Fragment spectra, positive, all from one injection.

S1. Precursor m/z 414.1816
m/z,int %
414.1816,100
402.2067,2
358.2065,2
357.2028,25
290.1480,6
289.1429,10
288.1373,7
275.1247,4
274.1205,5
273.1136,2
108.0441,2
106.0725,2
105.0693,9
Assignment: Low-mass fragments fit 108.0441 C6H6NO+, 105.0693 C8H9+. Retention 8.9 min.

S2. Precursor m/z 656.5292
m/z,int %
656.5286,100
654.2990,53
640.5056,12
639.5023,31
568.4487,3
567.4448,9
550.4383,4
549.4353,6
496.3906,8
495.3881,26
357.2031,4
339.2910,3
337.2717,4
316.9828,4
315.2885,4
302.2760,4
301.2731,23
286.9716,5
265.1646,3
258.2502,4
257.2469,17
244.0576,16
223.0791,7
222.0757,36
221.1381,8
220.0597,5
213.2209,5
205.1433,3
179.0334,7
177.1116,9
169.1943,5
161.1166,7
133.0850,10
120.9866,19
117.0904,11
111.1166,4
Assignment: Losses from the precursor: NH3 to 639.5023. Low-mass fragments fit 169.1943 C12H25+, 161.1166 C8H17O3+, 133.0850 C6H13O3+, 117.0904 C6H13O2+, 111.1166 C8H15+. Retention 9.1 min.

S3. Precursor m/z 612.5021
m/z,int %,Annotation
612.5028,100,C32H70NO9+ precursor
610.3530,11,
609.5033,6,
609.3771,6,
608.3757,16,
596.4786,14,
595.4745,53,C32H67O9+ (NH3 lost)
524.4240,8,
523.4203,22,C28H59O8+ (C4H11NO lost)
506.4133,6,
505.4078,10,
452.3656,13,
451.3611,48,C24H51O7+
355.0685,12,
339.1562,9,
337.2230,6,
327.3062,6,
315.2872,8,C19H39O3+
302.2765,8,
301.2730,17,C18H37O3+
270.9729,5,
258.2493,8,
257.2470,29,C16H33O2+
226.9516,5,
222.0747,6,
213.2202,15,C14H29O+
189.1469,7,C10H21O3+
184.8881,16,
177.1117,17,
161.1170,5,C8H17O3+
158.9641,6,
135.1020,5,C6H15O3+
133.0851,11,
120.9870,31,
117.0906,10,C6H13O2+
111.1158,8,C8H15+
Assignment: [M+NH4]+ of C32H66O9; probably CCCCCCCCCCCCCCCCOCCOCCOCCOCCOCCOCCOCCOCCO or a near isomer. Estimated probability 0.71. Retention 9.2 min.
Chance of each structure for C32H66O9 [M+NH4]+: 0.71 CCCCCCCCCCCCCCCCOCCOCCOCCOCCOCCOCCOCCOCCO | 0.29 none of these

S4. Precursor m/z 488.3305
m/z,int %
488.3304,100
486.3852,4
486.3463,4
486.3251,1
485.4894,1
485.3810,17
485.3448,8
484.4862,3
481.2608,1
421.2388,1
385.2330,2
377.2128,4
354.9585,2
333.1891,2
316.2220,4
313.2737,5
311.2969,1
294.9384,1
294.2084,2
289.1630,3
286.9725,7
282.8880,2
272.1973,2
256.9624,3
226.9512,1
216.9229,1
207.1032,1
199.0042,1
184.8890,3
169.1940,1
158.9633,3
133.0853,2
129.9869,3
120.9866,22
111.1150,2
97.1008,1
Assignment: Low-mass fragments fit 133.0853 C6H13O3+, 97.1008 C7H13+. Retention 9.5 min.

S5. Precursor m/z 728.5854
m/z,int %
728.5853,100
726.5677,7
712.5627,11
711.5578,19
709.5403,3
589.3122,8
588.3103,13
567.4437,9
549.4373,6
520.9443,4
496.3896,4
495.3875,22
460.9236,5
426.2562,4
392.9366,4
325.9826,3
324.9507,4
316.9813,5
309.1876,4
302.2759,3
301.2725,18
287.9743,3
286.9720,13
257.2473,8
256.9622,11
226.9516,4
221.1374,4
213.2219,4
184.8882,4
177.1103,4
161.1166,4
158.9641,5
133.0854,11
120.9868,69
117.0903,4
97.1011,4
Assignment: Losses from the precursor: NH3 to 711.5578. Low-mass fragments fit 161.1166 C8H17O3+, 133.0854 C6H13O3+, 117.0903 C6H13O2+, 97.1011 C7H13+. Retention 9.8 min.

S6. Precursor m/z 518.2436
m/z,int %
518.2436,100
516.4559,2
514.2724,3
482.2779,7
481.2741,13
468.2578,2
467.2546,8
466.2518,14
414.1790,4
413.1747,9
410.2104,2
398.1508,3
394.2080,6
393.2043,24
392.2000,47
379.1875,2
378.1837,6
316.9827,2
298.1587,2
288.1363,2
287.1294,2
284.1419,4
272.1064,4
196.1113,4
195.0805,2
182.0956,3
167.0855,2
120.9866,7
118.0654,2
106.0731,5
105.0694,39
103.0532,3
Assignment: Tentative formulas, best first: C30H33FN3O4+ (75% of fragment height). Low-mass fragments fit 105.0694 C8H9+. Retention 9.9 min.

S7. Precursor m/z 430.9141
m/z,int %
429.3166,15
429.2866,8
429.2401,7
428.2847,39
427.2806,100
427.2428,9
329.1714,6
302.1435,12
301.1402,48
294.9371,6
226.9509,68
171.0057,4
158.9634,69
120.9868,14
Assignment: Reads as inorganic or metal-containing ion. This scan alone may not settle the call. Estimated probability 0.56. Retention 10.4 min.

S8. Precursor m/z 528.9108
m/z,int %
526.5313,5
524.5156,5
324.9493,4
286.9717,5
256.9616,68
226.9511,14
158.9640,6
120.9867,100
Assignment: Reads as inorganic or metal-containing ion. Estimated probability 0.65. Retention 11.0 min.

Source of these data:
Source given for the study: culture-fungus
MS platform: maXis
Study design: A deep-sea marine fungus from Antarctic trench sediment was grown on rice medium and extracted with methanol. The extract was separated by vacuum liquid chromatography into fractions, which were analysed by LC-MS.
Medium: rice
Method: maXis QTOF LC-MS
Material: fungal culture extract on rice medium
Dataset: Deep Sea Marine Fungus VLC Fractions
